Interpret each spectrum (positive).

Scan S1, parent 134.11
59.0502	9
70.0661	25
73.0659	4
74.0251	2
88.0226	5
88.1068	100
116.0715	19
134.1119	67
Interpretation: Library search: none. No formula scored well. RT 1282 s.

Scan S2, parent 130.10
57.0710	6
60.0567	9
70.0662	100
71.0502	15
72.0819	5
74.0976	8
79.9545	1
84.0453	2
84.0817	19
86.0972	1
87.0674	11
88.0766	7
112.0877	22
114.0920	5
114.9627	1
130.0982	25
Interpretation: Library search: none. No formula scored well. By mass alone: 88.0766 C4H10NO+, 84.0817 C5H10N+, 71.0502 C4H7O+, 70.0662 C4H8N+. Possible markers: 84.0817 (lysine or pipecolate immonium), 70.0662 (proline immonium). RT 1284 s.

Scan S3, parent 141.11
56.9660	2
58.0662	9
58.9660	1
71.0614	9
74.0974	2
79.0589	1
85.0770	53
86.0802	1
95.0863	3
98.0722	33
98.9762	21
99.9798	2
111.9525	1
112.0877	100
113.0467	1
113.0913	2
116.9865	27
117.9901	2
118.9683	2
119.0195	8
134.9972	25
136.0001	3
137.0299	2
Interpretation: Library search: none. No formula scored well. RT 1285 s.

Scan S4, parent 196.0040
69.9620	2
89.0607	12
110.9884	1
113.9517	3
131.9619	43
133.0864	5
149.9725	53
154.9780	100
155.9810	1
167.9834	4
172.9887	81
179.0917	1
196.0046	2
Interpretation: Reads as inorganic or metal-containing ion. RT 1287 s.

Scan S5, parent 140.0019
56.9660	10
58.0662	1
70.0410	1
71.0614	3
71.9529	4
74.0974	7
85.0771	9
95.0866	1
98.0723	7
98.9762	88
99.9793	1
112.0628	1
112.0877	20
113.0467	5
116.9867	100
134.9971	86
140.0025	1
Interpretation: Reads as inorganic or metal-containing ion. RT 1290 s.

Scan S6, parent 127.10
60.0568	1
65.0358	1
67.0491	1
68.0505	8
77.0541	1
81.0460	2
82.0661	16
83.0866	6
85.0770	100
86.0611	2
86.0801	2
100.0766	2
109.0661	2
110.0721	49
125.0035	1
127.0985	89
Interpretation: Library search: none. No formula scored well. By mass alone: 85.0770 C4H9N2+, 83.0866 C6H11+, 82.0661 C5H8N+, 68.0505 C4H6N+. RT 1293 s.

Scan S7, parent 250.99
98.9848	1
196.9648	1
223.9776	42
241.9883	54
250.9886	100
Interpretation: Reads as inorganic or metal-containing ion. RT 1297 s.

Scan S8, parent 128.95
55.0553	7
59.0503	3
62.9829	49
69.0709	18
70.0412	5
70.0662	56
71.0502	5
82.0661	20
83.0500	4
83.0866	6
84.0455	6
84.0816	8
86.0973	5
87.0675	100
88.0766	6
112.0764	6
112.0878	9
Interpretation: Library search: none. No formula scored well. RT 1302 s.

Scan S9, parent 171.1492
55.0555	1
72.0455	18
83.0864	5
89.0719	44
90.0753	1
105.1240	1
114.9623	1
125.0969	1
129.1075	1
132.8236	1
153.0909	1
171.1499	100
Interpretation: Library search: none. No formula scored well. By mass alone: 89.0719 C3H9N2O+, 83.0864 C6H11+, 72.0455 C3H6NO+. RT 1304 s.

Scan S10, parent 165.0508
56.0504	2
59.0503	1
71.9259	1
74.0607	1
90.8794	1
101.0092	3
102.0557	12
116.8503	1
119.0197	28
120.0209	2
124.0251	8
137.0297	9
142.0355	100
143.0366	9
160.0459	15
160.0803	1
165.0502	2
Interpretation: Probably not a sample metabolite as such: magnesium adduct ion, MgC6H9N2O2+. RT 1329 s.

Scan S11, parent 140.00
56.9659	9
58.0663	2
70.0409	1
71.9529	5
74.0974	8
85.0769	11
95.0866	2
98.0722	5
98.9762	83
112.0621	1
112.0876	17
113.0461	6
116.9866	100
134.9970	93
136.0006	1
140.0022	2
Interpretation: Reads as inorganic or metal-containing ion. RT 1331 s.

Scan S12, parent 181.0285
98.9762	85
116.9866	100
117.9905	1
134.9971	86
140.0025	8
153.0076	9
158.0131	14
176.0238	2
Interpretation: Probably not a sample metabolite as such: calcium adduct ion, CaC6H9N2O2+. RT 1337 s.

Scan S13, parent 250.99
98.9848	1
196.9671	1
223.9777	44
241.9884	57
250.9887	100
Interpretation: Reads as inorganic or metal-containing ion. RT 1338 s.

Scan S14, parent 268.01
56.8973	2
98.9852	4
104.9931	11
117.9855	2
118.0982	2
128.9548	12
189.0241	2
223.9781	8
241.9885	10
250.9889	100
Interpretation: Reads as inorganic or metal-containing ion. RT 1339 s.

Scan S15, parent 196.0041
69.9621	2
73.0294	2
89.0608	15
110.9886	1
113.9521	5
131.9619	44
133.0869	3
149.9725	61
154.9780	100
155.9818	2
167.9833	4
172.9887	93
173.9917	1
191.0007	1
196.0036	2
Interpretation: Reads as inorganic or metal-containing ion. RT 1339 s.

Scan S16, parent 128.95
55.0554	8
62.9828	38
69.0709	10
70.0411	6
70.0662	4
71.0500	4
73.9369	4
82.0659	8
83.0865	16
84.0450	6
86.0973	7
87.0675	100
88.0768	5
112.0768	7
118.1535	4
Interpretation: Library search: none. No formula scored well. RT 1378 s.

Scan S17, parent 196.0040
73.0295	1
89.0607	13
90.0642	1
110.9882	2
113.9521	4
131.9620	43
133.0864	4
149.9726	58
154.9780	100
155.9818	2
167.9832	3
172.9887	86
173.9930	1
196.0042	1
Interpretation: Reads as inorganic or metal-containing ion. RT 1381 s.

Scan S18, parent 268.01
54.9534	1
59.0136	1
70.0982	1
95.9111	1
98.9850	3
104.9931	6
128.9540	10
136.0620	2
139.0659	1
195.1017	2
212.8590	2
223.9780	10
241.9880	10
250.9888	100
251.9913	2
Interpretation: Reads as inorganic or metal-containing ion. RT 1382 s.

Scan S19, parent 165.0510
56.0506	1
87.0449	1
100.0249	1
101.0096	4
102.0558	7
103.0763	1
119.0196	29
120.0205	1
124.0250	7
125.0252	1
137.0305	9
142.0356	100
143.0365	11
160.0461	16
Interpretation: Probably not a sample metabolite as such: magnesium adduct ion, MgC6H9N2O2+. RT 1384 s.

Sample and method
Organism: Avena barbata
Instrument: Q Exactive
Preparation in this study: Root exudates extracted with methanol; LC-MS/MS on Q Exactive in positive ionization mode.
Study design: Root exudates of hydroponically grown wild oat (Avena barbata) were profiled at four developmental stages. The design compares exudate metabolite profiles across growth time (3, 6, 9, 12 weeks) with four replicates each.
Setting: hydroponic culture
Time: 9 weeks
Material: root exudate
Extract: methanol
Method: positive mode, MS/MS, Q Exactive
Project: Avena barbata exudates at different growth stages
